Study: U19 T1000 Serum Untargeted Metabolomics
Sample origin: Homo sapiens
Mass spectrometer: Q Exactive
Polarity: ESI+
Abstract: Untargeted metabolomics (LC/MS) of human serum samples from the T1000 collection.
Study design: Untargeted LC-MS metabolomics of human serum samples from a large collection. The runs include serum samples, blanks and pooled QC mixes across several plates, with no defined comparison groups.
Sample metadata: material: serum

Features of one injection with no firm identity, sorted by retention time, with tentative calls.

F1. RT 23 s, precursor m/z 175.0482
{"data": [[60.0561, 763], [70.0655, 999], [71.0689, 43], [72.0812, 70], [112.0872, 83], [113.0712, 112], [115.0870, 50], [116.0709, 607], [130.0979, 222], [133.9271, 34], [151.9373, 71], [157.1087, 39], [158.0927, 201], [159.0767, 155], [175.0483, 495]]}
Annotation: The ion is C7H8N2NaO2+. This ion alone may not settle the call.

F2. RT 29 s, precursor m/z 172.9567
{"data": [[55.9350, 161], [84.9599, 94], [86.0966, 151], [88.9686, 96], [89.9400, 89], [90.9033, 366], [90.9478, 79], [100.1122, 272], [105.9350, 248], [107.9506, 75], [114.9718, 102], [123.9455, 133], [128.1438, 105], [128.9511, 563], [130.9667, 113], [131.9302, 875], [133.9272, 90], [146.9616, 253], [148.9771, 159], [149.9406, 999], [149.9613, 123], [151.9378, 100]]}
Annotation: Reads as inorganic or metal-containing ion. Confidence 0.80.

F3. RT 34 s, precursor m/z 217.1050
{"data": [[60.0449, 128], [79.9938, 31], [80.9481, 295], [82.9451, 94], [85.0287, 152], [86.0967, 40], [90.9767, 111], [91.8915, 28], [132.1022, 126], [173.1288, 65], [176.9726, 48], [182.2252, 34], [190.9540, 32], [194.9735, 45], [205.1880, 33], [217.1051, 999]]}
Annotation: Small ions: 86.0967 C5H12N+, 60.0449 C2H6NO+.

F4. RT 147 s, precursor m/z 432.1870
{"data": [[87.0442, 72, "C4H7O2+"], [89.0599, 999, "C4H9O2+"], [131.0470, 383], [132.0508, 44], [133.0863, 506, "C6H13O3+"], [141.0187, 148, "C6H5O4+"], [145.1016, 225, "C11H13+"], [146.1052, 45], [157.1015, 135, "C12H13+"], [159.0286, 41, "C6H7O5+"], [175.1121, 999, "C12H15O+"], [176.1155, 92], [177.1130, 76, "C8H17O4+"], [203.1074, 47, "C13H15O2+"], [211.0042, 415], [225.8409, 33], [228.0306, 61], [253.0415, 34], [349.1290, 73, "C18H21O7+ (loss of CH9NO3)"], [379.1381, 68], [397.1506, 39], [415.2550, 69]]}
Annotation: Tentative composition C19H30NO10+. Confidence 0.59.

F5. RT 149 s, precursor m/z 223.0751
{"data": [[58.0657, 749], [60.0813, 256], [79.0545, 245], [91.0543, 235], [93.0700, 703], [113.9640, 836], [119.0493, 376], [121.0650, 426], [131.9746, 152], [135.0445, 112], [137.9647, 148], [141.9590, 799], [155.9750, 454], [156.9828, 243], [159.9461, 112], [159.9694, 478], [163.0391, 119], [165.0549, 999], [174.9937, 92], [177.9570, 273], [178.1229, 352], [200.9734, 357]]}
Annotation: Small ions: 121.0650 C8H9O+, 93.0700 C7H9+, 91.0543 C7H7+, 79.0545 C6H7+, 60.0813 C3H10N+, 58.0657 C3H8N+.

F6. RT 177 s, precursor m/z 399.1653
{"data": [[64.9779, 32], [73.0288, 35], [80.0548, 44], [80.9482, 42], [89.0598, 262, "C4H9O2+"], [90.9767, 32], [91.8904, 36], [96.0816, 38], [101.0600, 36], [103.0393, 44, "C4H7O3+"], [119.0861, 43, "C9H11+"], [133.0862, 96, "C6H13O3+"], [157.1018, 40], [159.1170, 999, "C12H15+"], [160.1204, 108], [163.0919, 31], [193.9037, 35], [293.2732, 31], [321.6886, 43], [363.1451, 44, "C19H23O7+ (loss of 2 H2O)"], [364.1483, 38], [392.7616, 35]]}
Annotation: Ion C19H27O9+, likely [M+H]+ of C19H26O9; structure open. Confidence 0.83.

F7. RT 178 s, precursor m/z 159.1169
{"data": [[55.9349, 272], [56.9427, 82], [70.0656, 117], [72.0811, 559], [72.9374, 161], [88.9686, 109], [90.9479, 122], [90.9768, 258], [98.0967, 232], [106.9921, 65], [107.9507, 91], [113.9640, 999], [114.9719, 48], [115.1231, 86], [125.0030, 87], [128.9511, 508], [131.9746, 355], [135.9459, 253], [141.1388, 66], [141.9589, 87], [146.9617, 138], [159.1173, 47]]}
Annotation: Unassigned.

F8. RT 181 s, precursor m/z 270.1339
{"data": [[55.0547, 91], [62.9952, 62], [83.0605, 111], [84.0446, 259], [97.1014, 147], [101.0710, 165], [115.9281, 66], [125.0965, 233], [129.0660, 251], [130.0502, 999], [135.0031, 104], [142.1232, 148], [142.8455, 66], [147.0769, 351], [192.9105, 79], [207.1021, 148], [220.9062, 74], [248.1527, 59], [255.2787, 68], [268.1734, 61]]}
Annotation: Small ions: 147.0769 C5H11N2O3+, 142.1232 C8H16NO+, 130.0502 C5H8NO3+, 125.0965 C8H13O+, 101.0710 C4H9N2O+, 97.1014 C7H13+, 84.0446 C4H6NO+, 83.0605 C4H7N2+, 55.0547 C4H7+.

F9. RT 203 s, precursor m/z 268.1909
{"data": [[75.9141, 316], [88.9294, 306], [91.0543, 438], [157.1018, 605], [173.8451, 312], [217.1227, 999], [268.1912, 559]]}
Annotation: Tentative composition C15H26NO3+.

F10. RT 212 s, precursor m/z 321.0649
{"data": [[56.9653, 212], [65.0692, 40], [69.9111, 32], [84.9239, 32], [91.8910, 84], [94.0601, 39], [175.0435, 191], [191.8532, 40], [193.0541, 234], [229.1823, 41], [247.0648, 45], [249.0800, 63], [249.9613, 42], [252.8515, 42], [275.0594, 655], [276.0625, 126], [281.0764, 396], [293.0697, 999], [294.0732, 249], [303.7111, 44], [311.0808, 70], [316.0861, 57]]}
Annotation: Likely calcium adduct ion: CaC14H17O6+. Confidence 0.68.

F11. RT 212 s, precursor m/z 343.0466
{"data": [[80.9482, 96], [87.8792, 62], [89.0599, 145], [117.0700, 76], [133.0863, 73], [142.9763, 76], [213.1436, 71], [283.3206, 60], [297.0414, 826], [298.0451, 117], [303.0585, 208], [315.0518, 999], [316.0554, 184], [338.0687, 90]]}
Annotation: Losses from the precursor: CO to 315.0518, CH2O2 to 297.0414. Small ions: 133.0863 C6H13O3+, 117.0700 C9H9+, 89.0599 C4H9O2+.

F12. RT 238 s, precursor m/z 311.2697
{"data": [[69.0702, 82, "C5H9+"], [91.8911, 73], [96.0810, 118, "C6H10N+"], [114.0916, 191, "C6H12NO+"], [156.0120, 54], [181.8303, 63], [185.0873, 44], [193.8981, 65], [197.2020, 91, "C12H25N2+"], [198.1857, 72, "C12H24NO+"], [226.7486, 57], [240.0934, 51], [284.2206, 55], [293.2592, 566, "C18H33N2O+ (loss of H2O)"], [294.2621, 111], [305.9529, 50], [311.2696, 999, "precursor"]]}
Annotation: Tentative composition C18H35N2O2+. This scan alone may not settle the call. Confidence 0.78.

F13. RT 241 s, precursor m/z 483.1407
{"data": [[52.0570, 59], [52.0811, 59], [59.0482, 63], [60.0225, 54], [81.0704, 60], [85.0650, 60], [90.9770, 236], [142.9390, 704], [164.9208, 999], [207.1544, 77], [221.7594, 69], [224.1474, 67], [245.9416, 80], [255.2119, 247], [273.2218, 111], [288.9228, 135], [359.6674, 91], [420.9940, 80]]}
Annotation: Small ions: 85.0650 C5H9O+, 81.0704 C6H9+.
